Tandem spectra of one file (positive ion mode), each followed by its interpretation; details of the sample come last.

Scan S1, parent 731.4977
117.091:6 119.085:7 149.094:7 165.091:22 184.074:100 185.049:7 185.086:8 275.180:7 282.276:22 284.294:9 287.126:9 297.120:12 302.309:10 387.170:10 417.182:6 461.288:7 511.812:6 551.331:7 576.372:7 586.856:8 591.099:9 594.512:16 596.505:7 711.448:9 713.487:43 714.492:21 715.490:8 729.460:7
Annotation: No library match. No confident formula. Neutral losses: H2O to 713.487. Fragments with one fitting formula: 165.091 C10H13O2+, 119.085 C9H11+. Observed at 460 s.

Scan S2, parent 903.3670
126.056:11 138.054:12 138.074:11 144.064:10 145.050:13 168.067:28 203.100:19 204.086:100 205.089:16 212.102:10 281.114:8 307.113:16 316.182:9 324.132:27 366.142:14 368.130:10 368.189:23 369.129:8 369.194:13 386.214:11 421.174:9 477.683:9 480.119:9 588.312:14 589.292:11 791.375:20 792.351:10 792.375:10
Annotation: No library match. No confident formula. Fragments with one fitting formula: 144.064 C6H10NO3+. Observed at 91 s.

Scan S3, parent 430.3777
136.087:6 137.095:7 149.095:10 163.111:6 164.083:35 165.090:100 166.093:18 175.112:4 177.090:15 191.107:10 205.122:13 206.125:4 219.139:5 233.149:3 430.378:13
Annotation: Ion formula probably C29H49O2+. What was isolated is the M+1 isotope of that ion. (p = 0.55). Observed at 481 s.

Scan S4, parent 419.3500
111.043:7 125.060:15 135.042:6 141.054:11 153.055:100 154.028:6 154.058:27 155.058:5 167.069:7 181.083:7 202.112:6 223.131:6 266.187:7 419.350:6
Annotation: Likely formula C27H46O3 ([M+H]+, ion C27H47O3+). (p = 0.88). Observed at 446 s.
Structure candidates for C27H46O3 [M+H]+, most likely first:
  CCCCCCCCCCCCCCCCCCCCC1=CC(=O)C=C(OC)C1=O (in silico) (0.08)
  COc1c(O)cc(O)cc1CCC(C)CCCC(C)CCCC(C)CCC=C(C)C (0.04)
  not listed (0.88)
Peaks:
  111.043 C6H7O2+
  125.060 C7H9O2+
  141.054 C7H9O3+
  153.055 C8H9O3+
  167.069 C9H11O3+
  419.350 C27H47O3+ precursor

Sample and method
Organism or sample type: Mus musculus
MS platform: impact
Material: feces
Genotype: ApoE knockout
Dataset: ApoE-Knockout Mice Hypoxia Antibiotics
